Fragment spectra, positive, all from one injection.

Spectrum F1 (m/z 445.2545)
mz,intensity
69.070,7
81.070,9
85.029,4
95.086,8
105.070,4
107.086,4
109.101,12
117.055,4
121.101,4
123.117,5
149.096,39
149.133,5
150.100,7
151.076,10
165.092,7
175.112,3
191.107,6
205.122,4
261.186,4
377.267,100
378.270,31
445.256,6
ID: Fragments with one fitting formula: 165.092 C10H13O2+, 151.076 C9H11O2+, 149.133 C11H17+, 149.096 C10H13O+, 123.117 C9H15+, 109.101 C8H13+, 95.086 C7H11+, 81.070 C6H9+, 69.070 C5H9+. Eluted at 5.0 min.

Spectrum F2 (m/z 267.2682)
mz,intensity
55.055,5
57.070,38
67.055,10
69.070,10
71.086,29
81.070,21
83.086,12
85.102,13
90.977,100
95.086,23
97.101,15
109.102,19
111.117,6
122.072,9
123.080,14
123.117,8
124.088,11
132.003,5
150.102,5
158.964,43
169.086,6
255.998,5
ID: Ion formula probably C18H35O+. The call may need more than this one scan. Eluted at 7.4 min.
Peaks:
  55.055: C4H7+
  57.070: C4H9+
  67.055: C5H7+
  69.070: C5H9+
  71.086: C5H11+
  81.070: C6H9+
  83.086: C6H11+
  85.102: C6H13+
  95.086: C7H11+
  97.101: C7H13+
  109.102: C8H13+
  111.117: C8H15+
  123.117: C9H15+

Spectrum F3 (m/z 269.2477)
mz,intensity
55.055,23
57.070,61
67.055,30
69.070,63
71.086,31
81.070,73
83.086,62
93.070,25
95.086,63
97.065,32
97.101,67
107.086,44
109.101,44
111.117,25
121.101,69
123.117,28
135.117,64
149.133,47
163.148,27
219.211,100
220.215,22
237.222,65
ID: Ion formula C17H33O2+; adduct and structure open. Class: Fatty Acyls. Eluted at 6.2 min.
Peaks:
  55.055: C4H7+
  57.070: C4H9+
  67.055: C5H7+
  69.070: C5H9+
  71.086: C5H11+
  81.070: C6H9+
  83.086: C6H11+
  93.070: C7H9+
  95.086: C7H11+
  97.065: C6H9O+
  97.101: C7H13+
  107.086: C8H11+
  109.101: C8H13+
  111.117: C8H15+
  121.101: C9H13+
  123.117: C9H15+
  135.117: C10H15+
  219.211: C16H27+
  237.222: C16H29O+

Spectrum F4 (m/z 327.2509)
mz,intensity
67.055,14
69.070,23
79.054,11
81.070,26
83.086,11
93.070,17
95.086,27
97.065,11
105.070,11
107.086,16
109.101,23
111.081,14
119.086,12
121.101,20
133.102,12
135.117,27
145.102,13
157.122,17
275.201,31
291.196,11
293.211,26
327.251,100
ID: Fragments with one fitting formula: 121.101 C9H13+, 119.086 C9H11+, 111.081 C7H11O+, 109.101 C8H13+, 107.086 C8H11+, 105.070 C8H9+, 97.065 C6H9O+, 95.086 C7H11+, 93.070 C7H9+, 83.086 C6H11+, 81.070 C6H9+, 79.054 C6H7+, 69.070 C5H9+, 67.055 C5H7+. Eluted at 4.1 min.

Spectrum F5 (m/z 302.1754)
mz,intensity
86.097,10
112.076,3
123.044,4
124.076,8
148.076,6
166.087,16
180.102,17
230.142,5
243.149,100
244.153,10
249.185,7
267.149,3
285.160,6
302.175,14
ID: Ion formula probably C18H24NO3+. This scan alone may not settle the call. Some main peaks are unassigned, so the spectrum may be mixed. Eluted at 4.0 min.

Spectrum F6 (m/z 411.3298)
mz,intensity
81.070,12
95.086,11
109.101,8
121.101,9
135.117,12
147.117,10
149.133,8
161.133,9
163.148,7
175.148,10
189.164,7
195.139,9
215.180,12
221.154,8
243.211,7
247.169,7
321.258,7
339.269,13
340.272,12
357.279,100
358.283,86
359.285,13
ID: Fragments with one fitting formula: 163.148 C12H19+, 161.133 C12H17+, 149.133 C11H17+, 147.117 C11H15+, 135.117 C10H15+, 121.101 C9H13+, 109.101 C8H13+, 95.086 C7H11+, 81.070 C6H9+. Eluted at 5.0 min.

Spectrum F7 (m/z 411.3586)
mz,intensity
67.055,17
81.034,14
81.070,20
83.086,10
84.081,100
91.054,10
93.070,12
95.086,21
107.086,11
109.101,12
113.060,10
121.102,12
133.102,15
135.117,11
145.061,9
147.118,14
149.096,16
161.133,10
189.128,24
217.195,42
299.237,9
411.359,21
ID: C24H47N2O3+; most likely C24H46N2O3 as [M+H]+. No structure assigned. Class: Carboxylic acids and derivatives. Eluted at 5.4 min.
Peaks:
  67.055: C5H7+
  81.034: C5H5O+
  81.070: C6H9+
  83.086: C6H11+
  84.081: C5H10N+
  91.054: C7H7+
  93.070: C7H9+
  95.086: C7H11+
  107.086: C8H11+
  109.101: C8H13+
  113.060: C6H9O2+
  121.102: C9H13+
  133.102: C10H13+
  135.117: C10H15+
  145.061: C5H9N2O3+
  147.118: C11H15+
  149.096: C10H13O+
  161.133: C12H17+
  189.128: C13H17O+
  217.195: C16H25+
  411.359: C24H47N2O3+ precursor

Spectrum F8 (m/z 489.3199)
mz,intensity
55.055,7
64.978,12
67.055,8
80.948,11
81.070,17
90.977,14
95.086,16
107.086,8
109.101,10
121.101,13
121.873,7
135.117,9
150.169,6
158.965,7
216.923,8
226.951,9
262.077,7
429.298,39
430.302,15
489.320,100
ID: Mass differences fit C2H4O2 to 429.298. Fragments with one fitting formula: 135.117 C10H15+, 121.101 C9H13+, 109.101 C8H13+, 107.086 C8H11+, 95.086 C7H11+, 81.070 C6H9+, 67.055 C5H7+, 55.055 C4H7+. Eluted at 7.3 min.

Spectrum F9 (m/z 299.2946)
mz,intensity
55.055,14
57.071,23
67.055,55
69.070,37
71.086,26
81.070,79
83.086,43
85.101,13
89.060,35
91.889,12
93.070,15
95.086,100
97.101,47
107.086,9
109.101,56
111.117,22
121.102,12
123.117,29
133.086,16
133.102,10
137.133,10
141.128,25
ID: C19H39O2+; most likely C19H38O2 as [M+H]+. No structure assigned. Eluted at 6.4 min.
Peaks:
  55.055: C4H7+
  57.071: C4H9+
  67.055: C5H7+
  69.070: C5H9+
  71.086: C5H11+
  81.070: C6H9+
  83.086: C6H11+
  85.101: C6H13+
  93.070: C7H9+
  95.086: C7H11+
  97.101: C7H13+
  107.086: C8H11+
  109.101: C8H13+
  111.117: C8H15+
  121.102: C9H13+
  123.117: C9H15+
  137.133: C10H17+
  141.128: C9H17O+
Ranked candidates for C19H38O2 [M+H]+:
  nonadec-10-ene-1,2-diol, CCCCCCCCC=CCCCCCCCC(O)CO 0.07
  10-hydroxynonadecan-2-one, CCCCCCCCCC(O)CCCCCCCC(C)=O 0.05
  something else 0.88

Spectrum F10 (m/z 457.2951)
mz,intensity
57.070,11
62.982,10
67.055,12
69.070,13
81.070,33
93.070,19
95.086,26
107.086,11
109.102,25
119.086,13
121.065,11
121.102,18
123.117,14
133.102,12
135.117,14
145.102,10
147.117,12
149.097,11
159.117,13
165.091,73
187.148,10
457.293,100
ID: Ion formula probably C26H42NaO5+. Eluted at 6.0 min.
Peaks:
  57.070: C4H9+
  67.055: C5H7+
  69.070: C5H9+
  81.070: C6H9+
  93.070: C7H9+
  95.086: C7H11+
  107.086: C8H11+
  109.102: C8H13+
  119.086: C9H11+
  121.065: C8H9O+
  121.102: C9H13+
  123.117: C9H15+
  133.102: C10H13+
  135.117: C10H15+
  145.102: C11H13+
  147.117: C11H15+
  149.097: C10H13O+
  159.117: C12H15+
  165.091: C10H13O2+
  187.148: C14H19+
  457.293: C26H42NaO5+ precursor

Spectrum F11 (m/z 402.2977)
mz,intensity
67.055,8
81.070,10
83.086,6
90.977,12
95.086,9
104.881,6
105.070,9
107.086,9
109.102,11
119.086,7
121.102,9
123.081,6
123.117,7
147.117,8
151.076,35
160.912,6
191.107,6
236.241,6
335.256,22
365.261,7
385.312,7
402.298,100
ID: Fragments with one fitting formula: 151.076 C9H11O2+, 147.117 C11H15+, 123.117 C9H15+, 123.081 C8H11O+, 121.102 C9H13+, 119.086 C9H11+, 109.102 C8H13+, 107.086 C8H11+, 105.070 C8H9+, 95.086 C7H11+, 83.086 C6H11+, 81.070 C6H9+, 67.055 C5H7+. Eluted at 6.0 min.

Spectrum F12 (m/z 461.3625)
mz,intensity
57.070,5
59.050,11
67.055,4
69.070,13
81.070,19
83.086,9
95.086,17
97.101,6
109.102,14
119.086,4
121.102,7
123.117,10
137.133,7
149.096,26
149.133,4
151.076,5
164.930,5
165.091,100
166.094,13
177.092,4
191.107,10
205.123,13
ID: Tentatively 13'-carboxy-alpha-tocopherol, Cc1c(C)c2c(c(C)c1O)CCC(C)(CCCC(C)CCCC(C)CCCC(C)C(=O)O)O2 or a related isomer (C29H48O4, [M+H]+). Class: Prenol lipids. Eluted at 5.6 min.
Peaks:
  57.070: C4H9+
  59.050: C3H7O+
  69.070: C5H9+
  81.070: C6H9+
  83.086: C6H11+
  95.086: C7H11+
  97.101: C7H13+
  109.102: C8H13+
  119.086: C9H11+
  121.102: C9H13+
  123.117: C9H15+
  137.133: C10H17+
  149.096: C10H13O+
  149.133: C11H17+
  151.076: C9H11O2+
  165.091: C10H13O2+
  177.092: C11H13O2+
  191.107: C12H15O2+
  205.123: C13H17O2+
Ranked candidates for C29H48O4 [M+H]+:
  13'-carboxy-alpha-tocopherol, Cc1c(C)c2c(c(C)c1O)CCC(C)(CCCC(C)CCCC(C)CCCC(C)C(=O)O)O2 0.52
  something else 0.48

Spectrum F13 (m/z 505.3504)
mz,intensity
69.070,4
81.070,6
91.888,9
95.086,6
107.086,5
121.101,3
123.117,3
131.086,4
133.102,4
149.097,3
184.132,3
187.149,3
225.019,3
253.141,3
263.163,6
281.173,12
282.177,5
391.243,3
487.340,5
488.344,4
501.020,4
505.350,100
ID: Ion formula probably C28H50NaO6+. Eluted at 5.9 min.
Peaks:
  69.070: C5H9+
  81.070: C6H9+
  95.086: C7H11+
  107.086: C8H11+
  121.101: C9H13+
  123.117: C9H15+
  131.086: C10H11+
  133.102: C10H13+
  149.097: C10H13O+
  187.149: C14H19+
  253.141: C12H22NaO4+
  263.163: C14H24NaO3+
  281.173: C14H26NaO4+
  487.340: C28H48NaO5+
  505.350: C28H50NaO6+ precursor

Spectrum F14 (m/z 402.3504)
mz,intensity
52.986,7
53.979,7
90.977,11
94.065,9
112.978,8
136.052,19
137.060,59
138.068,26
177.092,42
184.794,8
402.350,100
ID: Fragments with one fitting formula: 137.060 C8H9O2+, 94.065 C6H8N+. Eluted at 8.1 min.

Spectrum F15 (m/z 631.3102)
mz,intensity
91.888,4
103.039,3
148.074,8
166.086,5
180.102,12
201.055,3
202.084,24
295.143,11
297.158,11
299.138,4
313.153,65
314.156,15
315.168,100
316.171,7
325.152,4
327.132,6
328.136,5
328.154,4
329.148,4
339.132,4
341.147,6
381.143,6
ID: Ion formula probably C33H44N4NaO7+. Eluted at 3.9 min.
Peaks:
  148.074: C7H11NNaO+
  166.086: C9H12NO2+
  180.102: C10H14NO2+
  202.084: C10H13NNaO2+
  295.143: C16H20N2NaO2+
  297.158: C16H22N2NaO2+
  313.153: C16H22N2NaO3+
  315.168: C16H24N2NaO3+
  327.132: C16H20N2NaO4+
  329.148: C16H22N2NaO4+

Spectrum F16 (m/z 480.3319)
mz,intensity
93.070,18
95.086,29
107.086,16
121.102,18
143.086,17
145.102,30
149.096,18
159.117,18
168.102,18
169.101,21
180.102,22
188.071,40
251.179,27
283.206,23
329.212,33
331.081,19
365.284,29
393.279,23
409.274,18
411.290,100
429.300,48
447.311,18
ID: Ion formula probably C27H46NO6+. Eluted at 4.2 min.
Peaks:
  93.070: C7H9+
  95.086: C7H11+
  107.086: C8H11+
  121.102: C9H13+
  143.086: C11H11+
  145.102: C11H13+
  149.096: C10H13O+
  159.117: C12H15+
  168.102: C9H14NO2+
  169.101: C13H13+
  180.102: C10H14NO2+
  188.071: C11H10NO2+
  251.179: C19H23+
  365.284: C26H37O+
  409.274: C27H37O3+

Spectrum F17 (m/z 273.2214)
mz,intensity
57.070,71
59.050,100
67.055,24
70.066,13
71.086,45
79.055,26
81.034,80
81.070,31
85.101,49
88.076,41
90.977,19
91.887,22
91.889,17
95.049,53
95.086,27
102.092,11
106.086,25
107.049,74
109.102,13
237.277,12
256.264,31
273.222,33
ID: Fragments with one fitting formula: 109.102 C8H13+, 107.049 C7H7O+, 95.086 C7H11+, 95.049 C6H7O+, 85.101 C6H13+, 81.070 C6H9+, 81.034 C5H5O+, 79.055 C6H7+, 71.086 C5H11+, 70.066 C4H8N+, 67.055 C5H7+, 59.050 C3H7O+, 57.070 C4H9+. Eluted at 6.1 min.

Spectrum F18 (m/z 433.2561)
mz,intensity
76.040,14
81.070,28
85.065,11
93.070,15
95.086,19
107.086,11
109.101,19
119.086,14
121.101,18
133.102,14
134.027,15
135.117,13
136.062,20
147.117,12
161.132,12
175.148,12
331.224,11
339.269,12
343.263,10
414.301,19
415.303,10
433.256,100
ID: C23H38NaO6+; most likely C23H38O6 as [M+Na]+. No structure assigned. Eluted at 4.3 min.
Peaks:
  81.070: C6H9+
  85.065: C5H9O+
  93.070: C7H9+
  95.086: C7H11+
  107.086: C8H11+
  109.101: C8H13+
  119.086: C9H11+
  121.101: C9H13+
  133.102: C10H13+
  135.117: C10H15+
  147.117: C11H15+
  161.132: C12H17+
  175.148: C13H19+
  331.224: C19H32NaO3+
  433.256: C23H38NaO6+ precursor

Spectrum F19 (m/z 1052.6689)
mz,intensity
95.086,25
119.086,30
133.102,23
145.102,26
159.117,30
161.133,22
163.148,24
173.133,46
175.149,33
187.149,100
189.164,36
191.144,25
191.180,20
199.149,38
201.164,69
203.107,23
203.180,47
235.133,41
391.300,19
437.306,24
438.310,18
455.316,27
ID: Fragments with one fitting formula: 173.133 C13H17+, 163.148 C12H19+, 161.133 C12H17+, 159.117 C12H15+, 145.102 C11H13+, 133.102 C10H13+, 119.086 C9H11+, 95.086 C7H11+. Eluted at 5.2 min.

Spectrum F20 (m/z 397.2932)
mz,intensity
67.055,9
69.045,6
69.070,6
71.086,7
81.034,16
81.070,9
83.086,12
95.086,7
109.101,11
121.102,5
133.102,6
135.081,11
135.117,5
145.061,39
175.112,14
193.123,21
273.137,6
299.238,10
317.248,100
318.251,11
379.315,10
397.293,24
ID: Ion formula probably C21H42NaO5+. This ion alone may not settle the call. Eluted at 5.2 min.

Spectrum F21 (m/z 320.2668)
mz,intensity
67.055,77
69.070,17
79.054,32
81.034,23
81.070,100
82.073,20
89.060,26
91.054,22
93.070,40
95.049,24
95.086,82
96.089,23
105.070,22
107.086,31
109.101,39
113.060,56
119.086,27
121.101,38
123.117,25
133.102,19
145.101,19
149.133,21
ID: Ion formula probably C21H35O2+. The selected precursor is its M+1 isotope peak. Eluted at 5.0 min.

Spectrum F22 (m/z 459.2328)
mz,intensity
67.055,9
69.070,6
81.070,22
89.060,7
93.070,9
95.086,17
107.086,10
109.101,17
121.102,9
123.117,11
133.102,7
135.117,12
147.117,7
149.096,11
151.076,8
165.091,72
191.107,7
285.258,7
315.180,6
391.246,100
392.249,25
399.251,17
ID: Fragments with one fitting formula: 149.096 C10H13O+, 147.117 C11H15+, 135.117 C10H15+, 133.102 C10H13+, 123.117 C9H15+, 121.102 C9H13+, 109.101 C8H13+, 107.086 C8H11+, 95.086 C7H11+, 93.070 C7H9+, 89.060 C4H9O2+, 81.070 C6H9+, 69.070 C5H9+, 67.055 C5H7+. Ranked ion formulas (unconfirmed): C21H35N2O9+ (score 0.10, explains 90%). Eluted at 5.8 min.

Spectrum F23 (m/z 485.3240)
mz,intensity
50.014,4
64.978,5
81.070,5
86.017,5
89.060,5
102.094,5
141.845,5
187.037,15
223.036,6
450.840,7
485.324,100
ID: Tentatively CC(CCC(=O)OCC=CCO)C1CCC2C3CCC4CC(O)CCC4(C)C3CC(O)C12C or a related isomer (C28H46O5, [M+Na]+). This ion alone may not settle the call. Eluted at 6.2 min.
Peaks:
  81.070: C6H9+
  187.037: C9H8NaO3+
  485.324: C28H46NaO5+ precursor

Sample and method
Organism or sample type: Homo sapiens
Acquired on: Q Exactive
Extract: methanol-water (1:1)
Material form: lyophilized
Method: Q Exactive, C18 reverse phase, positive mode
Material: feces
Treatment: omnivore diet
Project: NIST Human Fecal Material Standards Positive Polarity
